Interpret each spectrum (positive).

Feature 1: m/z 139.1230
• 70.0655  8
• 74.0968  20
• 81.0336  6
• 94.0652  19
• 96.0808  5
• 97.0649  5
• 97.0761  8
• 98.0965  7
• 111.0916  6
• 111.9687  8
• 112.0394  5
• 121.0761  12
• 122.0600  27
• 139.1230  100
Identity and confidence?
Neutral losses: C2H4 to 111.0916, C3H6 to 97.0761, C2H7N to 94.0652. Tentative composition C8H15N2+. It comes off at 3.3 min.

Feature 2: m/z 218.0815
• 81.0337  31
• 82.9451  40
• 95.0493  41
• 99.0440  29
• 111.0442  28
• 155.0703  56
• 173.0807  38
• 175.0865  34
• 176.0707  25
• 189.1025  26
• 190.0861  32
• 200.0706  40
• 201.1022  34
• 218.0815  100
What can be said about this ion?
Neutral losses: H2O to 200.0706, CO to 190.0861, C2H2O to 176.0707. Ion formula C12H12NO3+; adduct and structure open. A better scan would help confirm this. It comes off at 3.3 min.

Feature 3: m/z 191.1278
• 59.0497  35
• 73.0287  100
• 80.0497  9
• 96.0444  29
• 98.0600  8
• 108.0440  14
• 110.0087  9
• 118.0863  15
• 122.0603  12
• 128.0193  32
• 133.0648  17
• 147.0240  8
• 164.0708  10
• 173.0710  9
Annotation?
Main product ions: 73.0287 C3H5O2+, 59.0497 C3H7O+. C9H19O4+; most likely C9H18O4 as [M+H]+. No structure assigned. It comes off at 3.3 min.
Structure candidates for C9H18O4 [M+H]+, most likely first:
- 2-(2-butoxyethoxy)ethyl formate, CCCCOCCOCCOC=O (0.13)
- other (0.87)

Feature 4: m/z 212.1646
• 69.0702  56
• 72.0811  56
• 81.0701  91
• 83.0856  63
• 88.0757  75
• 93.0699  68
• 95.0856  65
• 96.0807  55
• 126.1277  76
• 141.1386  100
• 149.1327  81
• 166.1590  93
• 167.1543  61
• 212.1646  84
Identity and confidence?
Neutral losses: CH2O2 to 166.1590. Ion formula C12H22NO2+; adduct and structure open. It comes off at 3.4 min.

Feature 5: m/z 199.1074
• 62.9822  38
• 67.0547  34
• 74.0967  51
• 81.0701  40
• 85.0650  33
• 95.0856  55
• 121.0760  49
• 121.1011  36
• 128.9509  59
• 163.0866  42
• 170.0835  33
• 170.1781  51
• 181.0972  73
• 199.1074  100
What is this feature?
Neutral losses: H2O to 181.0972, 2 H2O to 163.0866. Tentative composition C9H15N2O3+. It comes off at 3.4 min.

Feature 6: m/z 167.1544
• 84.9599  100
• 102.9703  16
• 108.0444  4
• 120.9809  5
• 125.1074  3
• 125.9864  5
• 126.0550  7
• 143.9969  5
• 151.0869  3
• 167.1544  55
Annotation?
Tentative composition C10H19N2+. This ion alone may not settle the call. Much of the strong signal is not assigned to this ion. It comes off at 3.4 min.

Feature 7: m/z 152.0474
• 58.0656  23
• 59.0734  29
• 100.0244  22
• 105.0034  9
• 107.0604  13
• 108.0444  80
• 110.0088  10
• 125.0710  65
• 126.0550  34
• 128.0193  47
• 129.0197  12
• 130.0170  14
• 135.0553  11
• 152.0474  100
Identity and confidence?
Tentative composition C6H11KNO+. This ion alone may not settle the call. Much of the strong signal is not assigned to this ion. It comes off at 3.4 min.

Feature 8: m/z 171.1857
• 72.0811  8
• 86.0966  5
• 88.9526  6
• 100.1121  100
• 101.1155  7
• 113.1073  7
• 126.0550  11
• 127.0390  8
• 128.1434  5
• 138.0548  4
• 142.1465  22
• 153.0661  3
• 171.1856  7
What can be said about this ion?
C10H23N2+; most likely C10H22N2 as [M+H]+. No structure assigned. It comes off at 3.4 min.

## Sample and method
Species: Homo sapiens
Mass spectrometer: Q Exactive
Material: human milk
Keywords: Human milk, Breastmilk
Accession: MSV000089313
